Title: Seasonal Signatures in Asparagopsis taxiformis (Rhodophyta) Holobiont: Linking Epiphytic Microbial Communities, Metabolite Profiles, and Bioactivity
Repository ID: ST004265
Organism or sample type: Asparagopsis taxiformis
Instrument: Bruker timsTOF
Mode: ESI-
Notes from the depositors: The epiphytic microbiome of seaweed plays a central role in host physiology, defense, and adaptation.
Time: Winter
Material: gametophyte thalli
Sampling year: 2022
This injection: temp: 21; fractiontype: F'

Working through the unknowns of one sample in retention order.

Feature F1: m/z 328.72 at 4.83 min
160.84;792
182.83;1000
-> Likely inorganic or metal-containing ion. This scan alone may not settle the call.

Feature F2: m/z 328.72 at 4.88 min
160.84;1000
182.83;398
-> Likely inorganic or metal-containing ion. This scan alone may not settle the call.

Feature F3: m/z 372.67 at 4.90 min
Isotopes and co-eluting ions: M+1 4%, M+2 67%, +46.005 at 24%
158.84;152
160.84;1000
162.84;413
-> Likely inorganic or metal-containing ion. This scan alone may not settle the call.

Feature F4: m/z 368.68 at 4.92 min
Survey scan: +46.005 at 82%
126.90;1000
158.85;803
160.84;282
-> Likely inorganic or metal-containing ion. This scan alone may not settle the call.

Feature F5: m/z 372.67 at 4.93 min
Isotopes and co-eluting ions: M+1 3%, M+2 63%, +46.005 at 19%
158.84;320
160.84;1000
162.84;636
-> Likely inorganic or metal-containing ion. This scan alone may not settle the call.

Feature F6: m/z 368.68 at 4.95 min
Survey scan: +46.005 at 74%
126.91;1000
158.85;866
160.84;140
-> Likely inorganic or metal-containing ion. This scan alone may not settle the call.

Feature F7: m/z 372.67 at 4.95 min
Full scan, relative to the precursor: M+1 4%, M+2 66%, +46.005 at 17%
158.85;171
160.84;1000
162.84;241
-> Likely inorganic or metal-containing ion. This scan alone may not settle the call.

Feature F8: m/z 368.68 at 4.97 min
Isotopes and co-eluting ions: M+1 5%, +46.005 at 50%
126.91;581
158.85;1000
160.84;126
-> Likely inorganic or metal-containing ion. This scan alone may not settle the call.

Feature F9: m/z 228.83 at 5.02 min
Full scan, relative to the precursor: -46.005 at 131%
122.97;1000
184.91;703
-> Likely inorganic or metal-containing ion. This scan alone may not settle the call.

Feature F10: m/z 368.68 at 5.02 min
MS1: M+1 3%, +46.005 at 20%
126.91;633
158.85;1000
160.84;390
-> Likely inorganic or metal-containing ion. This scan alone may not settle the call.

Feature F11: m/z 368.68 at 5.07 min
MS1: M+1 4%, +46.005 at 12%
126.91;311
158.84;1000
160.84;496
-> Likely inorganic or metal-containing ion. This scan alone may not settle the call.

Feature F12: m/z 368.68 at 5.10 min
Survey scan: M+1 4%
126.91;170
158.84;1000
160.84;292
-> Likely inorganic or metal-containing ion. This scan alone may not settle the call.

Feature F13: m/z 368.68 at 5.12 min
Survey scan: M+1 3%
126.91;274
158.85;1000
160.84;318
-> Likely inorganic or metal-containing ion. This scan alone may not settle the call.

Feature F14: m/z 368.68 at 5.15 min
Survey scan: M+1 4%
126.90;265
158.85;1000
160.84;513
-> Likely inorganic or metal-containing ion. This scan alone may not settle the call.

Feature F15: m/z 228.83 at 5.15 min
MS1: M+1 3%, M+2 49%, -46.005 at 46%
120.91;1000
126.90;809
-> Likely inorganic or metal-containing ion. This scan alone may not settle the call.

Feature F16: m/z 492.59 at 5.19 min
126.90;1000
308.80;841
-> Likely inorganic or metal-containing ion. This scan alone may not settle the call.

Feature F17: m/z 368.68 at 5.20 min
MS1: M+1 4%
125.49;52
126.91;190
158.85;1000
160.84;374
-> Likely inorganic or metal-containing ion. This scan alone may not settle the call.

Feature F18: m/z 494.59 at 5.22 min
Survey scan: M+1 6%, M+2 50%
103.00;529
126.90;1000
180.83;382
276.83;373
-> Likely inorganic or metal-containing ion. This scan alone may not settle the call.

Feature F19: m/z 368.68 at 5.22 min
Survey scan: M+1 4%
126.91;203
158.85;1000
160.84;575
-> Likely inorganic or metal-containing ion. This scan alone may not settle the call.
